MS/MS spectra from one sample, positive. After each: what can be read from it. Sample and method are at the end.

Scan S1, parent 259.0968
259.097[100] = precursor; 244.072[2]; 243.064[5] = C14H11O4+; 231.061[3]; 230.053[3]; 229.086[1] = C14H13O3+; 229.049[26] = C13H9O4+; 227.072[7]; 217.086[2] = C13H13O3+; 217.050[6] = C12H9O4+; 213.054[4] = C13H9O3+; 205.051[4]; 202.086[2]; 202.055[1]; 202.032[2]; 201.054[4]; 189.056[4]; 177.054[2] = C10H9O3+; 171.081[2] = C12H11O+; 161.058[3]; 145.066[2]; 128.062[2]
Interpretation: Likely formula C15H14O4 ([M+H]+, ion C15H15O4+). Confidence 0.89. Retention time: 10.7 min.
Chance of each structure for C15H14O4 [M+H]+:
Xanthoxyletin, COc1c2c(cc3oc(=O)ccc13)OC(C)(C)C=C2: 0.24
5-Methoxyseselin, COc1cc2c(c3oc(=O)ccc13)C=CC(C)(C)O2: 0.07
none of these: 0.69

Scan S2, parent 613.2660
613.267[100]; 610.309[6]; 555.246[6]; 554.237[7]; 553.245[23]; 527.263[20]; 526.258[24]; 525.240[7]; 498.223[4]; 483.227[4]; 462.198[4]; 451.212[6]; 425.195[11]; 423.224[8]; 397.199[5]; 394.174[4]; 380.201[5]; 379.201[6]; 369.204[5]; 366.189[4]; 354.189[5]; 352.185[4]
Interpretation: Neutral losses: C2H4O2 to 553.245, C6H10O5 to 451.212. Retention time: 10.7 min.

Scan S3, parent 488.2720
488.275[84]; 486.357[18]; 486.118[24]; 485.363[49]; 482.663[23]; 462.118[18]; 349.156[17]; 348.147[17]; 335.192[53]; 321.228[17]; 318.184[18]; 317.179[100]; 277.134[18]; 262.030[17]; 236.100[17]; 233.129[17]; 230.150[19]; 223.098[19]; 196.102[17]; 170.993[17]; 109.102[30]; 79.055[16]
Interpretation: By mass alone: 79.055 C6H7+. Retention time: 11.1 min.

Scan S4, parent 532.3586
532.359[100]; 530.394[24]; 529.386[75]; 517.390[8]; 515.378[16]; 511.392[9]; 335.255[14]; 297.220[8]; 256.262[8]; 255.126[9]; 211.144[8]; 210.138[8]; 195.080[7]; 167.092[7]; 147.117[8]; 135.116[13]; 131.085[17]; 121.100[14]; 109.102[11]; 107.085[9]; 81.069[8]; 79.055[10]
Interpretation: By mass alone: 147.117 C11H15+, 109.102 C8H13+, 107.085 C8H11+. Retention time: 11.1 min.

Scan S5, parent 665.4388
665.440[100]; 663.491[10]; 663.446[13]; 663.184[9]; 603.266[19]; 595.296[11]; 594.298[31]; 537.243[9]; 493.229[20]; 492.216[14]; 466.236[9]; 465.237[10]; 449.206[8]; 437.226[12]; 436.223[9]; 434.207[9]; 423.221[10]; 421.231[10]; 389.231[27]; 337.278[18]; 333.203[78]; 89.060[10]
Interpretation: By mass alone: 89.060 C4H9O2+. Retention time: 11.4 min.

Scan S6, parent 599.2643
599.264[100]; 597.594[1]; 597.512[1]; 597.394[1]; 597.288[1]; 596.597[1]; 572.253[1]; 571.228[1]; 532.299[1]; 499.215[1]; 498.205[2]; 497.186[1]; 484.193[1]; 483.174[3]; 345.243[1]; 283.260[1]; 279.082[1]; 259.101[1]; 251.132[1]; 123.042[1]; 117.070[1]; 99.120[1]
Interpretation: Neutral losses: HCN to 572.253. By mass alone: 117.070 C9H9+. Retention time: 11.4 min.

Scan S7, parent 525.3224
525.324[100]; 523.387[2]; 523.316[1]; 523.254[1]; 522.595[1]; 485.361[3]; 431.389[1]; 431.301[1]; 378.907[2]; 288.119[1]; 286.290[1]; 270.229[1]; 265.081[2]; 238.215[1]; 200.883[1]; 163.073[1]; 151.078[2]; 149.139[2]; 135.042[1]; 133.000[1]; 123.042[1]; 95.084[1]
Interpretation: No annotation. Retention time: 11.6 min.

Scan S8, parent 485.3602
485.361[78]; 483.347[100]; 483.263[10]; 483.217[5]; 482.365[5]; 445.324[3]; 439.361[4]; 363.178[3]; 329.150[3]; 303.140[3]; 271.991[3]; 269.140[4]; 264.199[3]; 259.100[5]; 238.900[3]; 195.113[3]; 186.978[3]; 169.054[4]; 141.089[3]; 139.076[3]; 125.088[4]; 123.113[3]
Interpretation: Tentative composition C29H50NaO4+. Another ion of the same compound would help confirm this. Retention time: 11.6 min.

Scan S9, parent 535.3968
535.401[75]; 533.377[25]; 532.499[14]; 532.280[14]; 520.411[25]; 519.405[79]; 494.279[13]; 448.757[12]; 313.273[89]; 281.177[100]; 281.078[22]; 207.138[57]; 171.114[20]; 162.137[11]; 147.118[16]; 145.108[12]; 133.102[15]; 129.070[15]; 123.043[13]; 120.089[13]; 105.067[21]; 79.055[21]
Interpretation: By mass alone: 145.108 C5H13N4O+, 129.070 C10H9+, 79.055 C6H7+. Retention time: 11.7 min.

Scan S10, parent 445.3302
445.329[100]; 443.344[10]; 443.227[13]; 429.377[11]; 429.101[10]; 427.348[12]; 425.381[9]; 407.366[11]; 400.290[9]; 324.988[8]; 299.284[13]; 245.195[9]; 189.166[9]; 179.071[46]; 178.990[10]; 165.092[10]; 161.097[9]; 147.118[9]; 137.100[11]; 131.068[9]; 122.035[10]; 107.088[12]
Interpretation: By mass alone: 165.092 C10H13O2+, 122.035 C5H4N3O+. Retention time: 11.8 min.

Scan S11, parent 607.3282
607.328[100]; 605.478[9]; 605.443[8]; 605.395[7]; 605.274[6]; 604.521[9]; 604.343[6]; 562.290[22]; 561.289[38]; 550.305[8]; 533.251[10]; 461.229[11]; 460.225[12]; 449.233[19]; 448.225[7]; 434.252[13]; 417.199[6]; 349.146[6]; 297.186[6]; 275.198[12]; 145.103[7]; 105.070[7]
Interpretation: By mass alone: 105.070 C8H9+. Retention time: 11.9 min.

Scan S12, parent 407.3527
407.353[100] = precursor; 405.260[3]; 405.189[2]; 405.157[2]; 389.344[8]; 346.344[2]; 317.185[4]; 237.110[2]; 235.131[2]; 193.128[3]; 179.105[2]; 165.092[3] = C10H13O2+; 151.150[2]; 142.057[5]; 141.055[57] = C7H9O3+; 139.077[2]; 137.060[2] = C8H9O2+; 135.124[2]; 123.046[7]; 121.100[3]; 85.103[3]; 84.093[2]
Interpretation: Tentative composition C26H47O3+. Confidence 0.88. Retention time: 11.9 min.

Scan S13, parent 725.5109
723.492[18]; 722.481[6]; 685.439[6]; 601.524[6]; 600.509[48]; 599.504[100] = C39H67O4+; 597.488[4]; 337.271[9]; 311.145[5]; 264.244[3]; 263.232[4]; 183.044[4] = C12H7O2+; 155.010[5] = C3H8O5P+; 148.997[15]; 135.116[7] = C10H15+; 133.106[5]; 124.120[4]; 123.119[6]; 121.100[5]; 95.086[14] = C7H11+; 81.070[5] = C6H9+; 79.057[4]
Interpretation: Likely formula C41H73O8P ([M+H]+, ion C41H74O8P+). A better scan would help confirm this. Confidence 0.91. Retention time: 12.1 min.
Chance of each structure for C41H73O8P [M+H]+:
CCCCCC=CCC=CCCCCCCCC(=O)OCC(COP(=O)(O)OCC)OC(=O)CCCCCCCC=CCC=CCCCCC: 0.29
CCC=CCC=CCC=CCCCCCC(=O)OC(COC(=O)CCCCCCCCCC=CCCCCCCCC)COP(=O)(O)OCC: 0.09
CCCC=CCC=CCCCCCCCC(=O)OCC(COP(=O)(O)OCC)OC(=O)CCCCCCCCCC=CCC=CCCCCC: 0.03
CCCCC=CCC=CCCCCCCCC(=O)OCC(COP(=O)(O)OCC)OC(=O)CCCCCCCC=CCC=CCCCCCC: 0.03
none of these: 0.56

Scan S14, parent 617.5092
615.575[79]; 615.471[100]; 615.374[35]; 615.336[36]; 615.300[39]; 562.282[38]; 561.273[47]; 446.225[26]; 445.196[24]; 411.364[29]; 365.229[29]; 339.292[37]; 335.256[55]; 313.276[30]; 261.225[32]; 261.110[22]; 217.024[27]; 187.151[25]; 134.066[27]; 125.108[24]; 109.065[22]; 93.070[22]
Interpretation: Tentative composition C37H70NaO5+. A better scan would help confirm this. Some main peaks are unassigned, so the spectrum may be mixed. Retention time: 12.1 min.

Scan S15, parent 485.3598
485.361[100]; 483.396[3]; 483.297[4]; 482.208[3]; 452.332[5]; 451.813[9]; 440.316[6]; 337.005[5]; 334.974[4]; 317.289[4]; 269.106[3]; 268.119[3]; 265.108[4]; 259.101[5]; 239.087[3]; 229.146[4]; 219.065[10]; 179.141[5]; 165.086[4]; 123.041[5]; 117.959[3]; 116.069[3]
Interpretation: Tentative composition C29H50NaO4+. Another ion of the same compound would help confirm this. Retention time: 12.2 min.

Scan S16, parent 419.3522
419.353[91] = precursor; 417.374[2]; 417.228[3]; 404.252[2]; 396.767[2]; 375.300[2]; 363.158[2]; 360.233[2]; 321.243[2]; 305.136[2]; 291.077[2]; 259.056[2]; 241.790[2]; 234.165[2]; 165.090[2]; 155.062[2]; 154.059[6]; 153.055[100] = C8H9O3+; 141.052[3]; 130.823[2]; 125.061[4]; 123.043[3]
Interpretation: The ion is C27H47O3+. A better scan would help confirm this. Confidence 0.91. Retention time: 12.2 min.

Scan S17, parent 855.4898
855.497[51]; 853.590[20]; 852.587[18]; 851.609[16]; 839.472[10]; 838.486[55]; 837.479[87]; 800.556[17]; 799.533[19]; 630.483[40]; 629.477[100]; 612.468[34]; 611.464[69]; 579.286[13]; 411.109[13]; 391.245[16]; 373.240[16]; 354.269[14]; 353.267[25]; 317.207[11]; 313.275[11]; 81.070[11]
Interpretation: Neutral losses: H2O to 837.479. By mass alone: 81.070 C6H9+. Retention time: 12.4 min.

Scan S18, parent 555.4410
553.296[22]; 552.630[16]; 534.496[9]; 485.132[9]; 425.200[9]; 354.303[9]; 328.237[37]; 327.231[100] = C22H31O2+; 325.153[9]; 313.707[8]; 301.134[7]; 295.151[9]; 217.883[9]; 209.069[7]; 193.086[8] = C11H13O3+; 181.086[13] = C10H13O3+; 163.077[8]; 157.100[8]; 137.060[12] = C8H9O2+; 123.043[22] = C7H7O2+; 113.132[8] = C8H17+; 80.948[13]
Interpretation: Tentative composition C36H59O4+. Confidence 0.70. Retention time: 12.6 min.

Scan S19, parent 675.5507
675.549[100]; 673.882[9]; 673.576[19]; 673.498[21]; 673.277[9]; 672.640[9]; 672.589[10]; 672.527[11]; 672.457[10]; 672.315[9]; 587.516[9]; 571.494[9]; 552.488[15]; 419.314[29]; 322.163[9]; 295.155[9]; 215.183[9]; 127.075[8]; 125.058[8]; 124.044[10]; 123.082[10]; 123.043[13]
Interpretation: By mass alone: 127.075 C7H11O2+. Retention time: 13.4 min.

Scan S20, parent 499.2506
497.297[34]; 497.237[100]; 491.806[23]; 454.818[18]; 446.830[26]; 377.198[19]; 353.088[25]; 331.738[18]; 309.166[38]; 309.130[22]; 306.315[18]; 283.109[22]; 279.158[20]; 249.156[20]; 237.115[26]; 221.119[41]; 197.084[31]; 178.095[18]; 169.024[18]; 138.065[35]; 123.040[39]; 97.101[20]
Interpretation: By mass alone: 169.024 C6H5N2O4+, 97.101 C7H13+. Retention time: 13.5 min.

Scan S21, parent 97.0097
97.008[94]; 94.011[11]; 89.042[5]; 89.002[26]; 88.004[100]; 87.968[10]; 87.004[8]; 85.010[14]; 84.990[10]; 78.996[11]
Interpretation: Tentative composition C2H3F2O2+. Retention time: 14.7 min.

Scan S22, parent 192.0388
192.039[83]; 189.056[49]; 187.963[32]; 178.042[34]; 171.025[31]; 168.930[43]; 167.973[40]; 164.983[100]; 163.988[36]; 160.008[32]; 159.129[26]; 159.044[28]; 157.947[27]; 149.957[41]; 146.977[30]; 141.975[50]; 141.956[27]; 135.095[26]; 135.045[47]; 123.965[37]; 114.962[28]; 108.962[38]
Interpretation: Likely inorganic or metal-containing ion. Confidence 0.65. Retention time: 14.9 min.

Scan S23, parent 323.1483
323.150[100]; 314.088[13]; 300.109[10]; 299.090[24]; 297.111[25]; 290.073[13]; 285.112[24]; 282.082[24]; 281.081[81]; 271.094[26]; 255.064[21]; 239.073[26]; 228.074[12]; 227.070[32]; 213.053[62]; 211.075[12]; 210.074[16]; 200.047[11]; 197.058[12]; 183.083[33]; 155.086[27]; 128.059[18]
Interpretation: By mass alone: 155.086 C12H11+. Retention time: 15.0 min.

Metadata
Sample origin: Citrus sinensis
Instrument: maXis 4G
Study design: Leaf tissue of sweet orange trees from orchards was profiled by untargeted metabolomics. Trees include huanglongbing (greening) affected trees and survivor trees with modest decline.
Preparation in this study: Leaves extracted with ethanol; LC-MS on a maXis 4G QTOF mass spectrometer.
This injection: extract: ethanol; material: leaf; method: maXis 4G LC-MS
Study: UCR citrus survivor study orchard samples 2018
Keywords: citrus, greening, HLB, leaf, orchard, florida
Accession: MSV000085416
